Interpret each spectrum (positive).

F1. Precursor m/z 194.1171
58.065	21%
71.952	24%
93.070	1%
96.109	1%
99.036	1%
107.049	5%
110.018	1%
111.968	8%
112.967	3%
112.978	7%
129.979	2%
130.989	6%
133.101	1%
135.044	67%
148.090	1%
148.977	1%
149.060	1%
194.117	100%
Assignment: Ion C11H16NO2+, likely [M]+ of C11H16NO2; structure open. tR 4.0 min.
Possible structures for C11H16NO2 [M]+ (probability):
  (4-carboxyphenyl)methyl-trimethylazanium, C[N+](C)(C)Cc1ccc(C(=O)O)cc1 (0.48)
  (3-carboxyphenyl)methyl-trimethylazanium, C[N+](C)(C)Cc1cccc(C(=O)O)c1 (0.03)
  not listed (0.49)
Peak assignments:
  58.065 = C3H8N+
  107.049 = C7H7O+ (C4H9NO lost)
  135.044 = C8H7O2+ (C3H9N lost)
  194.117 = C11H16NO2+ (precursor)

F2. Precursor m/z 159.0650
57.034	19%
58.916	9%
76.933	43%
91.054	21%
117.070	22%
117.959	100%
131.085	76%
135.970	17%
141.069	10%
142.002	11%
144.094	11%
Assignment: Best ion formula, uncertain: C7H11O4+. This scan alone may not settle the call. tR 4.2 min.

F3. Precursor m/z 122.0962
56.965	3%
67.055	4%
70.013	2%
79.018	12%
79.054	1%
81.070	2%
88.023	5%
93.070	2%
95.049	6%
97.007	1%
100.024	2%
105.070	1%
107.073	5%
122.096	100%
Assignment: Ion C8H12N+, likely [M+H]+ of C8H11N; structure open. tR 4.2 min.

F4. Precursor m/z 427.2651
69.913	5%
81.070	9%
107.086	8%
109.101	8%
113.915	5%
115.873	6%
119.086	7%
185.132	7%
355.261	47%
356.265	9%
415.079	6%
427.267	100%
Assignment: Fragments with one fitting formula: 119.086 C9H11+, 109.101 C8H13+, 107.086 C8H11+, 81.070 C6H9+. tR 4.3 min.

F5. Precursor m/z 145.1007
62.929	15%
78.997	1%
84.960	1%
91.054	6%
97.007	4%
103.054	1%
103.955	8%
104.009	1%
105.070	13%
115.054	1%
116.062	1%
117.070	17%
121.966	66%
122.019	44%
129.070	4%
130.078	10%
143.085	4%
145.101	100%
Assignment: The ion is C11H13+. This scan alone may not settle the call. tR 4.5 min.

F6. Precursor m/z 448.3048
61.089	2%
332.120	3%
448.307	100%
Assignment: Best ion formula, uncertain: C26H42NO5+. This ion alone may not settle the call. tR 4.4 min.

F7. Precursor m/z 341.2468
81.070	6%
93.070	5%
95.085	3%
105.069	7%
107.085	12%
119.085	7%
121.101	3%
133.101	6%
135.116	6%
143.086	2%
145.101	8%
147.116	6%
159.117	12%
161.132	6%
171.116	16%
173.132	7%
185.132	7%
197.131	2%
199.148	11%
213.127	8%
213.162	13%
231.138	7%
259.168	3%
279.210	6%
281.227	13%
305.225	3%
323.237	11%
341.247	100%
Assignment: Ion C23H33O2+, likely [M+H-2H2O]+ of C23H36O4; structure open. Class: Steroids and steroid derivatives. tR 4.6 min.
Possible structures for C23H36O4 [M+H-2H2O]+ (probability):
  CC(CC(=O)O)C1CCC2C3C=CC4CC(O)CCC4(C)C3CC(O)C12C (0.08)
  CC(CC(=O)O)C1C=CC2C3C(O)CC4CC(O)CCC4(C)C3CCC12C (in silico) (0.03)
  not listed (0.89)
Peak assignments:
  81.070 = C6H9+
  93.070 = C7H9+
  95.085 = C7H11+
  105.069 = C8H9+
  107.085 = C8H11+
  119.085 = C9H11+
  121.101 = C9H13+
  133.101 = C10H13+
  135.116 = C10H15+
  143.086 = C11H11+
  145.101 = C11H13+
  147.116 = C11H15+
  159.117 = C12H15+
  161.132 = C12H17+
  171.116 = C13H15+
  173.132 = C13H17+
  185.132 = C14H17+
  197.131 = C15H17+
  199.148 = C15H19+
  213.127 = C15H17O+
  231.138 = C15H19O2+
  279.210 = C21H27+ (C2H6O2 lost)
  305.225 = C23H29+ (2 H2O lost)
  323.237 = C23H31O+ (H2O lost)
  341.247 = C23H33O2+ (precursor)

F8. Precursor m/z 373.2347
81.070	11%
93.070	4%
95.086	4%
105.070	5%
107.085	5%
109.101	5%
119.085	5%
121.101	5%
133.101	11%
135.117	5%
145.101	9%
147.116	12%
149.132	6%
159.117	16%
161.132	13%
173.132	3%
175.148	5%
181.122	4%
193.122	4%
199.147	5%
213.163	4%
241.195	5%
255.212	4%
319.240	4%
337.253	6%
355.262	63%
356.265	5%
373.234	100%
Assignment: Best ion formula, uncertain: C21H34NaO4+. tR 4.3 min.
Possible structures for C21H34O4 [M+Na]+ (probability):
  Tetrahydrocorticosterone, CC12CC(O)C3C(CCC4CC(O)CCC43C)C1CCC2C(=O)CO (0.38)
  not listed (0.62)
Peak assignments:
  81.070 = C6H9+
  93.070 = C7H9+
  95.086 = C7H11+
  105.070 = C8H9+
  107.085 = C8H11+
  109.101 = C8H13+
  119.085 = C9H11+
  121.101 = C9H13+
  133.101 = C10H13+
  135.117 = C10H15+
  145.101 = C11H13+
  147.116 = C11H15+
  149.132 = C11H17+
  159.117 = C12H15+
  161.132 = C12H17+
  173.132 = C13H17+
  175.148 = C13H19+
  181.122 = C11H17O2+
  193.122 = C12H17O2+
  199.147 = C15H19+
  213.163 = C16H21+
  241.195 = C18H25+
  373.234 = C21H34NaO4+ (precursor)

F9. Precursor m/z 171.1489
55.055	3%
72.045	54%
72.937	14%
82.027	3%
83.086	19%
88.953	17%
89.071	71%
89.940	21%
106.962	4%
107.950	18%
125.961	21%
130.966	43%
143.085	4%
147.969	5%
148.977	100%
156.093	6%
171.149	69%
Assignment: Best ion formula, uncertain: C9H19N2O+. tR 4.3 min.

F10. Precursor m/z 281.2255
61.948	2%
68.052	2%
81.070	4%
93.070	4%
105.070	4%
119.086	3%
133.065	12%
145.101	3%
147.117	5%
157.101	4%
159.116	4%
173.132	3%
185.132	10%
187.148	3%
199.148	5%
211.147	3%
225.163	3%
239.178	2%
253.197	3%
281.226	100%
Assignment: Best ion formula, uncertain: C21H29+. This scan alone may not settle the call. tR 4.1 min.
Peak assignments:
  81.070 = C6H9+
  93.070 = C7H9+
  105.070 = C8H9+
  119.086 = C9H11+
  145.101 = C11H13+
  147.117 = C11H15+
  157.101 = C12H13+
  159.116 = C12H15+
  173.132 = C13H17+
  185.132 = C14H17+ (C7H12 lost)
  187.148 = C14H19+ (C7H10 lost)
  199.148 = C15H19+ (C6H10 lost)
  211.147 = C16H19+ (C5H10 lost)
  225.163 = C17H21+ (C4H8 lost)
  239.178 = C18H23+ (C3H6 lost)
  281.226 = C21H29+ (precursor)

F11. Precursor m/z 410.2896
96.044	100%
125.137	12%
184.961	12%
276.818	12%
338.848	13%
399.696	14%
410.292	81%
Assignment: Best ion formula, uncertain: C23H40NO5+. This scan alone may not settle the call. tR 4.4 min.
Peak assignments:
  96.044 = C5H6NO+
  410.292 = C23H40NO5+ (precursor)

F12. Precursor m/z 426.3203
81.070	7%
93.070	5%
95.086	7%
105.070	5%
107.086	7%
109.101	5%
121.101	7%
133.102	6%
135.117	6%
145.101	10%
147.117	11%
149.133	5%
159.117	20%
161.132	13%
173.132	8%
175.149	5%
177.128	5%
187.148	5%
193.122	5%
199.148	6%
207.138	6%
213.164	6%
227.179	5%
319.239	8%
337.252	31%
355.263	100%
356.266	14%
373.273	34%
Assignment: [M+NH4]+ of C24H40O5, probably Muricholic acid, CC(CCC(=O)O)C1CCC2C3C(O)C(O)C4CC(O)CCC4(C)C3CCC12C. tR 4.5 min.
Possible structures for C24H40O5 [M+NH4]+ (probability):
  Muricholic acid, CC(CCC(=O)O)C1CCC2C3C(O)C(O)C4CC(O)CCC4(C)C3CCC12C (0.73)
  CC(CCC(=O)O)C1CCC2C3C(O)CC4CC(O)CCC4(C)C3C(O)CC12C (0.05)
  not listed (0.22)
Peak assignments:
  81.070 = C6H9+
  93.070 = C7H9+
  95.086 = C7H11+
  105.070 = C8H9+
  107.086 = C8H11+
  109.101 = C8H13+
  121.101 = C9H13+
  133.102 = C10H13+
  135.117 = C10H15+
  145.101 = C11H13+
  147.117 = C11H15+
  149.133 = C11H17+
  159.117 = C12H15+
  161.132 = C12H17+
  173.132 = C13H17+
  175.149 = C13H19+
  177.128 = C12H17O+
  187.148 = C14H19+
  193.122 = C12H17O2+
  199.148 = C15H19+
  207.138 = C13H19O2+
  213.164 = C16H21+
  227.179 = C17H23+
  337.252 = C24H33O+ (H11NO4 lost)
  355.263 = C24H35O2+ (H9NO3 lost)
  373.273 = C24H37O3+ (2 H2O + NH3 lost)

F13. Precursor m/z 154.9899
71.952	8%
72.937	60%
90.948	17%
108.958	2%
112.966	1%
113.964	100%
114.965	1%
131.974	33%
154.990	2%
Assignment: Likely inorganic or metal-containing ion. tR 4.0 min.

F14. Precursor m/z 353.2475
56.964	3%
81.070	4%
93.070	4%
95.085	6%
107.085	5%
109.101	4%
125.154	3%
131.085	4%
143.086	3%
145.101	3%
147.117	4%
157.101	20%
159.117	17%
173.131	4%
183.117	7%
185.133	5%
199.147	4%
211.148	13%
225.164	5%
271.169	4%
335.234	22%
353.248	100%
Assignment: The ion is C24H33O2+. Class: Steroids and steroid derivatives. tR 4.2 min.
Peak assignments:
  81.070 = C6H9+
  93.070 = C7H9+
  95.085 = C7H11+
  107.085 = C8H11+
  109.101 = C8H13+
  131.085 = C10H11+
  143.086 = C11H11+
  145.101 = C11H13+
  147.117 = C11H15+
  157.101 = C12H13+
  159.117 = C12H15+
  183.117 = C14H15+
  185.133 = C14H17+
  199.147 = C15H19+
  211.148 = C16H19+
  225.164 = C17H21+
  271.169 = C18H23O2+ (C6H10 lost)
  353.248 = C24H33O2+ (precursor)

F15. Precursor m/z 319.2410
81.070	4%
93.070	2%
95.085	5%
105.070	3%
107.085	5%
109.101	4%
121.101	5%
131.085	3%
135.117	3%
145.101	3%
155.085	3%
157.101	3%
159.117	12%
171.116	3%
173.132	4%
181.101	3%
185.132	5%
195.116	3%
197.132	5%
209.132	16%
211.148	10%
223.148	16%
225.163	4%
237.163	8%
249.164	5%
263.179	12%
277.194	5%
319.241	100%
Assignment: Best ion formula, uncertain: C24H31+. tR 4.5 min.
Peak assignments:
  81.070 = C6H9+
  93.070 = C7H9+
  95.085 = C7H11+
  105.070 = C8H9+
  107.085 = C8H11+
  109.101 = C8H13+
  121.101 = C9H13+
  131.085 = C10H11+
  135.117 = C10H15+
  145.101 = C11H13+
  155.085 = C12H11+
  157.101 = C12H13+
  159.117 = C12H15+
  171.116 = C13H15+
  173.132 = C13H17+
  181.101 = C14H13+
  185.132 = C14H17+
  195.116 = C15H15+
  197.132 = C15H17+
  209.132 = C16H17+
  211.148 = C16H19+
  223.148 = C17H19+ (C7H12 lost)
  225.163 = C17H21+ (C7H10 lost)
  237.163 = C18H21+ (C6H10 lost)
  249.164 = C19H21+ (C5H10 lost)
  263.179 = C20H23+ (C4H8 lost)
  277.194 = C21H25+ (C3H6 lost)
  319.241 = C24H31+ (precursor)

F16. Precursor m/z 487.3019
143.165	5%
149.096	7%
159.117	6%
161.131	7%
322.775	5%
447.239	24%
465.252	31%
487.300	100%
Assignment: Fragments with one fitting formula: 159.117 C12H15+, 149.096 C10H13O+. tR 4.6 min.

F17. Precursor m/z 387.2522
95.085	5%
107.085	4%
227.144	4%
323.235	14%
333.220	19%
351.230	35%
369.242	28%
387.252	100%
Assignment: Tentatively Bufalin, CC12CCC(O)CC1CCC1C2CCC2(C)C(c3ccc(=O)oc3)CCC12O or a related isomer (C24H34O4, [M+H]+). This scan alone may not settle the call. tR 4.4 min.
Possible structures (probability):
  Bufalin, CC12CCC(O)CC1CCC1C2CCC2(C)C(c3ccc(=O)oc3)CCC12O as [M+H]+ (0.35)
  12alpha-hydroxy-3-oxochola-4,6-dien-24-oate, CC(CCC(=O)O)C1CCC2C3C=CC4=CC(=O)CCC4(C)C3CC(O)C12C as [M+H]+ (0.13)
  3alpha,12alpha-Dihydroxy-6-oxo-5beta-chol-7-en-24-oic Acid, CC(CCC(=O)O)C1CCC2C3=CC(=O)C4CC(O)CCC4(C)C3CC(O)C21C as [M+H-H2O]+ (0.09)
  not listed (0.43)
Peak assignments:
  95.085 = C7H11+
  107.085 = C8H11+
  227.144 = C16H19O+
  323.235 = C23H31O+ (CH2O2 + H2O lost)
  333.220 = C24H29O+ (3 H2O lost)
  351.230 = C24H31O2+ (2 H2O lost)
  369.242 = C24H33O3+ (H2O lost)
  387.252 = C24H35O4+ (precursor)

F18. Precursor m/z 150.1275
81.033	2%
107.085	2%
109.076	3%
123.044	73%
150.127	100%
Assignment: The ion is C10H16N+. This scan alone may not settle the call. tR 4.1 min.

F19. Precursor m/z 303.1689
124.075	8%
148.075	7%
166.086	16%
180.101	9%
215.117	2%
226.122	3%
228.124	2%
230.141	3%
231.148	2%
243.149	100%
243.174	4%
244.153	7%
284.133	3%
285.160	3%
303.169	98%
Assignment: Tentatively CCC1=C(C)C(=O)NC1=Cc1[nH]c(C)c(CCC(=O)O)c1C or a related isomer (C17H22N2O3, [M+H]+). Class: Tetrapyrroles and derivatives. tR 4.6 min.
Possible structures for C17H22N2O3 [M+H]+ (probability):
  CCC1=C(C)C(=O)NC1=Cc1[nH]c(C)c(CCC(=O)O)c1C (0.29)
  CCC1=C(CC)C(=Cc2[nH]cc(CCC(=O)O)c2C)NC1=O (0.05)
  CCC1=C(C)C(=O)NC1=Cc1cc(C)c(CCCC(=O)O)[nH]1 (0.04)
  not listed (0.62)
Peak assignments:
  124.075 = C7H10NO+
  148.075 = C9H10NO+
  166.086 = C9H12NO2+
  180.101 = C10H14NO2+
  243.149 = C15H19N2O+ (C2H4O2 lost)
  303.169 = C17H23N2O3+ (precursor)

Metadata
Species: Rattus
Mass spectrometer: Q Exactive
Preparation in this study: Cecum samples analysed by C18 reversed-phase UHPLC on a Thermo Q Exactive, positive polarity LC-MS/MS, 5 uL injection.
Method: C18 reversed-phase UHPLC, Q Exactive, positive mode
Material: cecum
Study: SEED - Rat Cecum
Accession: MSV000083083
